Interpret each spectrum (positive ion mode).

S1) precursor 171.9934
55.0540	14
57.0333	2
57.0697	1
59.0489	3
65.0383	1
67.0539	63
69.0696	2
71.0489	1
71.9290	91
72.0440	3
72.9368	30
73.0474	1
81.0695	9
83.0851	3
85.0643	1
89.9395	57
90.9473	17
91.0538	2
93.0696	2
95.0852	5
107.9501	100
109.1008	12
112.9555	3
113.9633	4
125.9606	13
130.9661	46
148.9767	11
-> No formula scored well. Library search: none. Eluted at 6.0 min.

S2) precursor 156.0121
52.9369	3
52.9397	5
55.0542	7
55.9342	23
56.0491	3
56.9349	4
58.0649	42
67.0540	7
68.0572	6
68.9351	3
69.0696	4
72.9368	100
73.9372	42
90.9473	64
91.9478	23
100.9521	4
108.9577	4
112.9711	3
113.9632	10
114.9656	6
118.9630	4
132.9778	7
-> Reads as inorganic or metal-containing ion. Eluted at 6.3 min.

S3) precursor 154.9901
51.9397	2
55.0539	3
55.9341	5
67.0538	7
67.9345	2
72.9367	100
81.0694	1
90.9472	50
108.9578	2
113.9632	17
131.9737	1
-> Reads as inorganic or metal-containing ion. Eluted at 6.3 min.

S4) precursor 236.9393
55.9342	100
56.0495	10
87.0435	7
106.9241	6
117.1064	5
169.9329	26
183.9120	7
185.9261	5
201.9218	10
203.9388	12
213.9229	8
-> Reads as inorganic or metal-containing ion. Eluted at 6.4 min.

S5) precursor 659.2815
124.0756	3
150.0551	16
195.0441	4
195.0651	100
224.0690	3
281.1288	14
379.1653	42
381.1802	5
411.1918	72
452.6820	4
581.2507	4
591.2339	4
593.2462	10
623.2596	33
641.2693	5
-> Losses from the precursor: 2 H2O to 623.2596. Tentative formulas, best first: C33H43N2O12+ 0.24. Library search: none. Eluted at 6.4 min.

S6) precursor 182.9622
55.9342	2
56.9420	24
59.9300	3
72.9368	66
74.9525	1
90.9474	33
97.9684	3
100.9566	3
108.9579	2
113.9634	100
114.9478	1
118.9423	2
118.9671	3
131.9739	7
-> Reads as inorganic or metal-containing ion. Eluted at 6.9 min.

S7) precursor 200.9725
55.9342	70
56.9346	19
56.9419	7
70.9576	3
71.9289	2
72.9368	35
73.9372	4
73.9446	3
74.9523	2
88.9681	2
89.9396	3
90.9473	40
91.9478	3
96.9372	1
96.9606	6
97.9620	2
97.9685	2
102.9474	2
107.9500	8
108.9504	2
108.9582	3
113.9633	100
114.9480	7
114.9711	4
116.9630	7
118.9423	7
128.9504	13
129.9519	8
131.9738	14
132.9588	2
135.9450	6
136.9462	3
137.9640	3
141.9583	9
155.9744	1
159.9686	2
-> Reads as inorganic or metal-containing ion. Eluted at 7.1 min.

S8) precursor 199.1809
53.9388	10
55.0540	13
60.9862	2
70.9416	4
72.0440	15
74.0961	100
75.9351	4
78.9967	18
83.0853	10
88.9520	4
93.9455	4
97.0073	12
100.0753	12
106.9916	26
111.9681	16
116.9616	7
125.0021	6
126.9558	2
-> Likely formula C11H22N2O ([M+H]+, ion C11H23N2O+). A better scan would help confirm this. Eluted at 7.8 min.
Possible structures for C11H22N2O [M+H]+ (probability): 19% 3-cyclohexyl-1,1-diethylurea, CCN(CC)C(=O)NC1CCCCC1; 81% not listed

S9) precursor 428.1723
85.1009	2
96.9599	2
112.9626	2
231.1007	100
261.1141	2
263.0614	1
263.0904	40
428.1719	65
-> No formula scored well. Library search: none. Eluted at 8.1 min.

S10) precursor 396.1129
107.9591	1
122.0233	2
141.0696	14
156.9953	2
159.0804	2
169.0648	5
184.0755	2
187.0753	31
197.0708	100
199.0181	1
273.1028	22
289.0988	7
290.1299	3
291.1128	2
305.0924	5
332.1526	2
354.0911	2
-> No formula scored well. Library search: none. Eluted at 8.2 min.

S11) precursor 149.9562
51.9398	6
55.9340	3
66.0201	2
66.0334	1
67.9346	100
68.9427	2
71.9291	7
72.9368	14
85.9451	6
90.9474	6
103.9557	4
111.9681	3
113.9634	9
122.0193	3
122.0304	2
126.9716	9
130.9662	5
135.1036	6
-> Reads as inorganic or metal-containing ion. Eluted at 8.4 min.

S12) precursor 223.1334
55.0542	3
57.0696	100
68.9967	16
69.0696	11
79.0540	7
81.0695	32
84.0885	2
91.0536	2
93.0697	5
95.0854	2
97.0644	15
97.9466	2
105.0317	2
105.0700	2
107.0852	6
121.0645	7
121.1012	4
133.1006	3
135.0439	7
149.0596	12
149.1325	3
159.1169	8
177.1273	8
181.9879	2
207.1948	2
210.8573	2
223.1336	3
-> Assigned ions: 149.0596 C9H9O2+, 97.0644 C6H9O+, 81.0695 C6H9+, 69.0696 C5H9+, 68.9967 C3HO2+, 57.0696 C4H9+. Likely formula C13H18O3 ([M+H]+, ion C13H19O3+). Eluted at 8.5 min.

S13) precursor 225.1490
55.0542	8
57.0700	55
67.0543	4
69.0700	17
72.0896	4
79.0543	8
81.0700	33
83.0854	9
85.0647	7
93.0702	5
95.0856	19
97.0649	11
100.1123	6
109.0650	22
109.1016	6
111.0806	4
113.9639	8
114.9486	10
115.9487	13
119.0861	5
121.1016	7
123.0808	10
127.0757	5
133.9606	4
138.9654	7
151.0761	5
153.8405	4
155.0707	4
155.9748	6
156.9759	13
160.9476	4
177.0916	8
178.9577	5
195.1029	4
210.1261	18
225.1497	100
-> No formula scored well. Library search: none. Eluted at 8.7 min.

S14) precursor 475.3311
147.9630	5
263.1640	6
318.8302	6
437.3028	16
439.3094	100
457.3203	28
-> Losses from the precursor: H2O to 457.3203, 2 H2O to 439.3094. No formula scored well. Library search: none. Eluted at 9.2 min.

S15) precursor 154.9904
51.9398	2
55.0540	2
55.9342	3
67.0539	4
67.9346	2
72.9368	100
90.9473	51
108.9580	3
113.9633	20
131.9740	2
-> Reads as inorganic or metal-containing ion. Eluted at 10.5 min.

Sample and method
Run details: run type: standard; method: Orbitrap ID-X, LC-MS/MS
Study: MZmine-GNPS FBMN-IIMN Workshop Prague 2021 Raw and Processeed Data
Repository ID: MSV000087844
